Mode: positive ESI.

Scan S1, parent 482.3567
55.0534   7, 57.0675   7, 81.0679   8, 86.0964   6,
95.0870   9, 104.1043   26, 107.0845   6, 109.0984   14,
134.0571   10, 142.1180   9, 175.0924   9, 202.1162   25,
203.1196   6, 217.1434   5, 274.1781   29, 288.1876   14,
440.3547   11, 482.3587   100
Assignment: Ion formula C24H53NO6P+; adduct and structure open. This scan alone may not settle the call. Eluted at 225 s.

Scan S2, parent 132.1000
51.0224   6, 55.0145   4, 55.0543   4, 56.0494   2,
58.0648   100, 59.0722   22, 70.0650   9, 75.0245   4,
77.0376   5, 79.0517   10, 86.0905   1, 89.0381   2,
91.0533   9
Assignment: Likely formula C6H13NO2 ([M+H]+, ion C6H14NO2+). Confidence 0.85. Eluted at 233 s.
Peak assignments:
51.0224 = C4H3+ loss of C2H11NO2
55.0543 = C4H7+ loss of C2H7NO2
58.0648 = C3H8N+ loss of C3H6O2
70.0650 = C4H8N+ loss of C2H6O2

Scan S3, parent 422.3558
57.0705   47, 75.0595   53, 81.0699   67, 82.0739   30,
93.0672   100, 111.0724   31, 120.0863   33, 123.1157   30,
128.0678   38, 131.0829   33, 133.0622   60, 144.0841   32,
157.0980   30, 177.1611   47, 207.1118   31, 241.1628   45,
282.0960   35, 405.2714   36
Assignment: By mass alone: 81.0699 C6H9+, 57.0705 C4H9+. No formula scored well. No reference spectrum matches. Eluted at 245 s.

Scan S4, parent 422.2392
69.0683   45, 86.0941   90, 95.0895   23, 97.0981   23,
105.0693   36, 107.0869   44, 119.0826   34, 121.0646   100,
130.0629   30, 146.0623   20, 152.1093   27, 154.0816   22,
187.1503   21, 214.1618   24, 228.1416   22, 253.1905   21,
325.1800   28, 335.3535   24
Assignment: By mass alone: 107.0869 C8H11+. No formula scored well. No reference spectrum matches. Eluted at 233 s.

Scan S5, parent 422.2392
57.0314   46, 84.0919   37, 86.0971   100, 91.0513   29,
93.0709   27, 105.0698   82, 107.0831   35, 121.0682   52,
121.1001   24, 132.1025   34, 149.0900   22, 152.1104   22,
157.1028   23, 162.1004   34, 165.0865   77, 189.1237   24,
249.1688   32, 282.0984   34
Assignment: By mass alone: 105.0698 C8H9+, 93.0709 C7H9+, 86.0971 C5H12N+. Commonly read as 86.0971 (leucine or isoleucine immonium), though other structures fit. No formula scored well. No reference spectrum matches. Eluted at 234 s.

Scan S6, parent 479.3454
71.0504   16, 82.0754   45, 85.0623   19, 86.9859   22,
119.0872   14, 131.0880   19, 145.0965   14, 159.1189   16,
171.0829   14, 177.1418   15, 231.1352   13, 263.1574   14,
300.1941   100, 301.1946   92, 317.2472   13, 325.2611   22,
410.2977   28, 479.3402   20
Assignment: By mass alone: 71.0504 C4H7O+. No formula scored well. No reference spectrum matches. Eluted at 248 s.

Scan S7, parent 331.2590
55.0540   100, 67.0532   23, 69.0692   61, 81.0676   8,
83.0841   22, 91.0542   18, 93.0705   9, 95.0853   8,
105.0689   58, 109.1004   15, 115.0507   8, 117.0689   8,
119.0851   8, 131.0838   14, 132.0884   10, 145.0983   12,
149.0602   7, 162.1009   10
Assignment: By mass alone: 93.0705 C7H9+, 91.0542 C7H7+, 83.0841 C6H11+, 69.0692 C5H9+, 55.0540 C4H7+. Commonly read as 91.0542 (benzyl or tropylium), though other structures fit. Tentative formulas, best first: C17H35N2O4+ (score 0.22, explains 92%); C22H35O2+ (score 0.20, explains 77%). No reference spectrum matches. Eluted at 252 s.

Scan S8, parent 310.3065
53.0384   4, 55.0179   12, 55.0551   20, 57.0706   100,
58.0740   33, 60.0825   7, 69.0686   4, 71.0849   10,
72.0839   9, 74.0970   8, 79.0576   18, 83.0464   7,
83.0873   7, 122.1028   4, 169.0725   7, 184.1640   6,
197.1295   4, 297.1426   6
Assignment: Ion formula probably C20H40NO+. This scan alone may not settle the call. Confidence 0.67. Eluted at 252 s.
Peak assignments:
53.0384 = C4H5+
55.0179 = C3H3O+
55.0551 = C4H7+
57.0706 = C4H9+
71.0849 = C5H11+
74.0970 = C4H12N+

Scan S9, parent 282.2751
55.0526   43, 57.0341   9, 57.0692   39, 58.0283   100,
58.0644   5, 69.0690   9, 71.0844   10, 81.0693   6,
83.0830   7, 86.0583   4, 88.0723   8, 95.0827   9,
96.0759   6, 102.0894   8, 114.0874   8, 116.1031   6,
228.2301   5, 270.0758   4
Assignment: By mass alone: 71.0844 C5H11+, 69.0690 C5H9+, 58.0644 C3H8N+, 58.0283 C2H4NO+, 57.0692 C4H9+, 57.0341 C3H5O+. No formula scored well. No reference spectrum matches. Eluted at 245 s.

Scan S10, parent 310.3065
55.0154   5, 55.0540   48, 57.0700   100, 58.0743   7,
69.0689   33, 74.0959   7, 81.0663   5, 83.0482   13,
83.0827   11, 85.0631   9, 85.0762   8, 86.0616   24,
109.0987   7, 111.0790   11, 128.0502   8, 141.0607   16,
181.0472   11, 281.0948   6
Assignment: Ion formula probably C20H40NO+. This scan alone may not settle the call. Confidence 0.66. Eluted at 253 s.
Peak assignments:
55.0540 = C4H7+
57.0700 = C4H9+
69.0689 = C5H9+
74.0959 = C4H12N+
83.0482 = C5H7O+
111.0790 = C7H11O+

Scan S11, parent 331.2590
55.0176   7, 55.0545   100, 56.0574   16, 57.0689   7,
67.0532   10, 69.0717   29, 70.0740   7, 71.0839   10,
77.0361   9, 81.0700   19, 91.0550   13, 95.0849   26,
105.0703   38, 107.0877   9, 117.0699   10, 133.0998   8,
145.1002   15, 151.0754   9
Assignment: By mass alone: 117.0699 C9H9+, 105.0703 C8H9+, 91.0550 C7H7+, 81.0700 C6H9+, 71.0839 C5H11+, 57.0689 C4H9+, 55.0545 C4H7+, 55.0176 C3H3O+. Tentative formulas, best first: C22H35O2+ (score 0.21, explains 70%); C17H35N2O4+ (score 0.19, explains 70%). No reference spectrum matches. Eluted at 251 s.

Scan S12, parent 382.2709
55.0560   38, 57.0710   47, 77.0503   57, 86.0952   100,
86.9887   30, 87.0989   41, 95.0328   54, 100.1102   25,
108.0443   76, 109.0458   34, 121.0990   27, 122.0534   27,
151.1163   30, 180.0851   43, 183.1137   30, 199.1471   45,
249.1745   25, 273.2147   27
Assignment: By mass alone: 86.0952 C5H12N+, 57.0710 C4H9+. Commonly read as 86.0952 (leucine or isoleucine immonium), though other structures fit. Tentative formulas, best first: C18H41NO5P+ (score 0.24, explains 56%). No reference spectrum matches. Eluted at 233 s.

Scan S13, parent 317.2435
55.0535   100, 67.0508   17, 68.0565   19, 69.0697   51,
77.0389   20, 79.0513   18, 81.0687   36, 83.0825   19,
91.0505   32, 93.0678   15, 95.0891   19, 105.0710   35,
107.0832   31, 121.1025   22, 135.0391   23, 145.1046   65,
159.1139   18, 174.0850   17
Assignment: By mass alone: 121.1025 C9H13+, 77.0389 C6H5+, 69.0697 C5H9+, 55.0535 C4H7+. No formula scored well. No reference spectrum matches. Eluted at 250 s.

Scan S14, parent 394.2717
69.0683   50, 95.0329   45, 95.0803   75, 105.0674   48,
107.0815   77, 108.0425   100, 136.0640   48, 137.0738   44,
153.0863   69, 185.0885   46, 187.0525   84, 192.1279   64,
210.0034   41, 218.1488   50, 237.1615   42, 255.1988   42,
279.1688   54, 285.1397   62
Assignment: By mass alone: 69.0683 C5H9+. No formula scored well. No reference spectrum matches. Eluted at 225 s.

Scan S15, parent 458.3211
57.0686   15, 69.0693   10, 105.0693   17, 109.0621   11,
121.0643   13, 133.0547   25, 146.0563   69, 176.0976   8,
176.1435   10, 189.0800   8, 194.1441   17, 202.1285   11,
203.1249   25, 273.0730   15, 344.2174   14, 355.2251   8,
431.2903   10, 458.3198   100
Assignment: By mass alone: 69.0693 C5H9+, 57.0686 C4H9+. No formula scored well. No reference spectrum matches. Eluted at 234 s.

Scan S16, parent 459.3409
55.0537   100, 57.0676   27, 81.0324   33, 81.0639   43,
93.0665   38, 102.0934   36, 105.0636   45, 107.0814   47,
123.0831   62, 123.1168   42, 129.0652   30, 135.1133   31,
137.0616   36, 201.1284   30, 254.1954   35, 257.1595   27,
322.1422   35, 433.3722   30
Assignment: By mass alone: 123.1168 C9H15+, 55.0537 C4H7+. No formula scored well. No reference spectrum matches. Eluted at 241 s.

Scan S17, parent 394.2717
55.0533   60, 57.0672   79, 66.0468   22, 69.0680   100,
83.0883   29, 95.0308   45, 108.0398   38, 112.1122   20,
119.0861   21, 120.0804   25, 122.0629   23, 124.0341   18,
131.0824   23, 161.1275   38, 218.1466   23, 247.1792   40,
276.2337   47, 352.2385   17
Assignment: Ion formula probably C26H36NO2+. Much of the strong signal is not assigned to this ion. Eluted at 226 s.

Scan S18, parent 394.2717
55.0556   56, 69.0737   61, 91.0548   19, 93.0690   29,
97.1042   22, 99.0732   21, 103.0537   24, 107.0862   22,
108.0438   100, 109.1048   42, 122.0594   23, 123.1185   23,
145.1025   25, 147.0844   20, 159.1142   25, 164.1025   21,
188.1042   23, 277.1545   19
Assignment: By mass alone: 107.0862 C8H11+, 91.0548 C7H7+, 55.0556 C4H7+. Commonly read as 91.0548 (benzyl or tropylium), though other structures fit. No formula scored well. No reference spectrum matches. Eluted at 226 s.

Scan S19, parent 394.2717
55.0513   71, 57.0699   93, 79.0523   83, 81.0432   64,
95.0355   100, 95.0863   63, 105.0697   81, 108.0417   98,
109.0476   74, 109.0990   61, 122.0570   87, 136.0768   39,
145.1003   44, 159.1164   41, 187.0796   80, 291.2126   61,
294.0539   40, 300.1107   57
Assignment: By mass alone: 105.0697 C8H9+, 95.0863 C7H11+, 57.0699 C4H9+. No formula scored well. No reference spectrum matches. Eluted at 225 s.

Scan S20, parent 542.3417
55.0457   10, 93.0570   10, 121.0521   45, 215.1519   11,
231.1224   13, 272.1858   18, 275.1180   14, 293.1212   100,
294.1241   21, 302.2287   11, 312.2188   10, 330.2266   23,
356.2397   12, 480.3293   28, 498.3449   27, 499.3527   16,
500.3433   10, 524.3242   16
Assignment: Tentative formulas, best first: C27H48N3O8+ (score 0.08, explains 83%). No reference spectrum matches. Eluted at 230 s.

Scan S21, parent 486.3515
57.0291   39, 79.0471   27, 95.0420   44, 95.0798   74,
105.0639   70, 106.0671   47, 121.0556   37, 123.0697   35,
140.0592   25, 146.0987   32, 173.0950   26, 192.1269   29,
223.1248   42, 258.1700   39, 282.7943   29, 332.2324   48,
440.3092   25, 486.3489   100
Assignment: Losses from the precursor: C2H6O to 440.3092. No formula scored well. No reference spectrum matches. Eluted at 229 s.

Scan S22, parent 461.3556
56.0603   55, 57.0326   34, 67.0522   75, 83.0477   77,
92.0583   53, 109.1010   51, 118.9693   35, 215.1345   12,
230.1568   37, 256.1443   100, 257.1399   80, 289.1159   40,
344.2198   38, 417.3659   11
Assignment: Losses from the precursor: CO2 to 417.3659. By mass alone: 109.1010 C8H13+, 57.0326 C3H5O+. No formula scored well. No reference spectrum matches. Eluted at 250 s.

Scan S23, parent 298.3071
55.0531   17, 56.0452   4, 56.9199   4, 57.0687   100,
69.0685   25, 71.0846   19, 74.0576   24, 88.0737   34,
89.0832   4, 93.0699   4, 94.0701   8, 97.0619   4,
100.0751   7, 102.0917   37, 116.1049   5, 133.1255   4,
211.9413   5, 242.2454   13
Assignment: Likely formula C19H39NO ([M+H]+, ion C19H40NO+). This scan alone may not settle the call. Confidence 0.73. Eluted at 254 s.
Peak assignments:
55.0531 = C4H7+
57.0687 = C4H9+
69.0685 = C5H9+
71.0846 = C5H11+
93.0699 = C7H9+
100.0751 = C5H10NO+
102.0917 = C5H12NO+
242.2454 = C15H32NO+ loss of C4H8

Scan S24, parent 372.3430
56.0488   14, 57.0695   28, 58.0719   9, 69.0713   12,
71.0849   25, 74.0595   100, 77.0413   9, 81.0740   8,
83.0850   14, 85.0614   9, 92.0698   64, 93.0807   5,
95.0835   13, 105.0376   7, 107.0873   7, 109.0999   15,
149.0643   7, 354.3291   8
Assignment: Likely formula C22H45NO3 ([M+H]+, ion C22H46NO3+). Confidence 0.71. Eluted at 237 s.
Peak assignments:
56.0488 = C3H6N+
57.0695 = C4H9+
71.0849 = C5H11+
74.0595 = C3H8NO+
83.0850 = C6H11+
92.0698 = C3H10NO2+
109.0999 = C8H13+

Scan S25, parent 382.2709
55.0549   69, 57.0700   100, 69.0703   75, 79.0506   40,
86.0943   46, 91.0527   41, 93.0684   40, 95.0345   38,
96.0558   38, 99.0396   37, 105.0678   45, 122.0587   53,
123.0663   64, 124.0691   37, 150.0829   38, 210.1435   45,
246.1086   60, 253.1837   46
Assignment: By mass alone: 69.0703 C5H9+, 57.0700 C4H9+, 55.0549 C4H7+. No formula scored well. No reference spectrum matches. Eluted at 235 s.

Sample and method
Species named by the depositors: Marine sponges, algae and tunicates
Study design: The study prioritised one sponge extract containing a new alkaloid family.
Method: UPLC-QTOF MS/MS, Agilent 6545
Extract: n-BuOH partition of EtOH extract
Material: marine sponge n-BuOH extract
Study: Marine Specimens Lab
Accession: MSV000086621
